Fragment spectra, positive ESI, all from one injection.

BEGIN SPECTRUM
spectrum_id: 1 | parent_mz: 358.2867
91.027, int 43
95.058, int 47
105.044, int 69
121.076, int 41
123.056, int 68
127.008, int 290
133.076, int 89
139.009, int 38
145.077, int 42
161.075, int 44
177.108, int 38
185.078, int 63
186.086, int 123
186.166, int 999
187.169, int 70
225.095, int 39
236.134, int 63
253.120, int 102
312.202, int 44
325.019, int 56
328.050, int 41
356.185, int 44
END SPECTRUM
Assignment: By mass alone: 133.076 C8H9N2+, 105.044 C6H5N2+. RT = 237 s

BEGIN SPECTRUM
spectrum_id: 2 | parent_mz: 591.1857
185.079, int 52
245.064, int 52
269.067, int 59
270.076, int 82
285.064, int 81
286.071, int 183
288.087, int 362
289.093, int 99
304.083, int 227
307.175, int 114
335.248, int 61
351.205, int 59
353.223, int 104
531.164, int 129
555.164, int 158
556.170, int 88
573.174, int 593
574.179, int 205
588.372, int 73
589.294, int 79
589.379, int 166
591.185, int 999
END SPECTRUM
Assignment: Ranked ion formulas (unconfirmed): C27H31N2O13+ (82% of fragment height). Losses from the precursor: H2O to 573.174, 2 H2O to 555.164, C2H4O2 to 531.164. RT = 243 s

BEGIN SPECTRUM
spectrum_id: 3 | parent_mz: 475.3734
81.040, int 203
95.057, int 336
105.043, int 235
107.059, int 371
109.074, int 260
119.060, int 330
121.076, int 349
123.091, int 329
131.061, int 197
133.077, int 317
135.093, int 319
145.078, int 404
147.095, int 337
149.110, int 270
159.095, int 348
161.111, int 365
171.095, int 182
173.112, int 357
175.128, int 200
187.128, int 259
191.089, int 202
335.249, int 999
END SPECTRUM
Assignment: By mass alone: 123.091 C7H11N2+, 121.076 C7H9N2+, 119.060 C7H7N2+. RT = 246 s

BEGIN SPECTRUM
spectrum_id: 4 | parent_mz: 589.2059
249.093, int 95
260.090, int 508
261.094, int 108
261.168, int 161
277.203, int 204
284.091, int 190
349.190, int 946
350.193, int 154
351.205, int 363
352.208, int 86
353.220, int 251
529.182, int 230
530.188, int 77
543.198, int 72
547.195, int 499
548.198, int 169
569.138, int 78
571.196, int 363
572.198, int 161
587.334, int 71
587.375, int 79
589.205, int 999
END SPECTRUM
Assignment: Ion formula probably C31H34NaO10+. A better scan would help confirm this. RT = 247 s

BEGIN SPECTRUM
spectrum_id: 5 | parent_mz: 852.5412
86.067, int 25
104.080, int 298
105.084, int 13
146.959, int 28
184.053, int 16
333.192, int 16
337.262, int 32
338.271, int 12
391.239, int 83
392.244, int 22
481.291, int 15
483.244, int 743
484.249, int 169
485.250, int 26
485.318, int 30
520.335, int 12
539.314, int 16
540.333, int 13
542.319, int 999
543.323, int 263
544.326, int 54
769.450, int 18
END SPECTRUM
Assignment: Ion formula probably C44H80NNaO11P+. RT = 292 s

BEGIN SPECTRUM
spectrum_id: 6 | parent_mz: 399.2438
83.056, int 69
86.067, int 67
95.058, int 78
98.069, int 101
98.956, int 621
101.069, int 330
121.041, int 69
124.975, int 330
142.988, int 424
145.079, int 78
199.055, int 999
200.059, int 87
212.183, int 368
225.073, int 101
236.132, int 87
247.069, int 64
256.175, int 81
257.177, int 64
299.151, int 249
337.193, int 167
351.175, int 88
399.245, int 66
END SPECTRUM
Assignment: Unknown. RT = 314 s

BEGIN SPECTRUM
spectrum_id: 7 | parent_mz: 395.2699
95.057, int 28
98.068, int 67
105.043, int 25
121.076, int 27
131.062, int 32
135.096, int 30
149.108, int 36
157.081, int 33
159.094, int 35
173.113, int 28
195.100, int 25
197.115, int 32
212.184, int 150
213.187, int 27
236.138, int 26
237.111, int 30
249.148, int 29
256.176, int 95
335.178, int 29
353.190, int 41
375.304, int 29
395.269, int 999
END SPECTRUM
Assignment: By mass alone: 121.076 C7H9N2+. RT = 321 s

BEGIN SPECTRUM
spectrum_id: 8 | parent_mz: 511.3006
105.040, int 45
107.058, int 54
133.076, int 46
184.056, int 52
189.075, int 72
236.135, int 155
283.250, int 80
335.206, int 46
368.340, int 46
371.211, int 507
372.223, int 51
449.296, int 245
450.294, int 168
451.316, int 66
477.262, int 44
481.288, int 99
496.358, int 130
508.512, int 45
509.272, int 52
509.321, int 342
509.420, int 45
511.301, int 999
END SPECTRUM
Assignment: Losses from the precursor: CH2O to 481.288. By mass alone: 133.076 C8H9N2+. RT = 357 s

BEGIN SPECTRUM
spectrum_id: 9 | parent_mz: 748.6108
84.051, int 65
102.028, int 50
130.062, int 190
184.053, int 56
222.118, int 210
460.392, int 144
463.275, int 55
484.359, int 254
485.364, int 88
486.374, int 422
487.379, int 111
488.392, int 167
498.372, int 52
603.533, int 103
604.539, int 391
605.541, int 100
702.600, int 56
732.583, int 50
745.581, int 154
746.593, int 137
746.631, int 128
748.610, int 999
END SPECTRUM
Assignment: No annotation. RT = 418 s

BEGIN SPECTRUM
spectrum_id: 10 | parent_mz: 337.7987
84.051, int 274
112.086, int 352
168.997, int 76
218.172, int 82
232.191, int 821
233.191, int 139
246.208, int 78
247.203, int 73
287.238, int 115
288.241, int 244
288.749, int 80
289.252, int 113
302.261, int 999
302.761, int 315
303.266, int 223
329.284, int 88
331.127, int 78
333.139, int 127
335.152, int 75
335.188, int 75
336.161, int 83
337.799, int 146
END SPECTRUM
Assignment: Losses from the precursor: H2O + NH3 to 302.761. By mass alone: 112.086 C5H10N3+. RT = 583 s

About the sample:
Source: Cortinarius croceus
MS platform: impact HD
Study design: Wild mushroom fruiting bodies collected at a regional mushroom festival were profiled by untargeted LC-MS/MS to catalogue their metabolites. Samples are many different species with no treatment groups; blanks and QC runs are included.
Material: mushroom fruiting body tissue
Setting: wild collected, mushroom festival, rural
Extract: methanol
Dataset: Mount Pisgah Mushrooms 2019 Samples
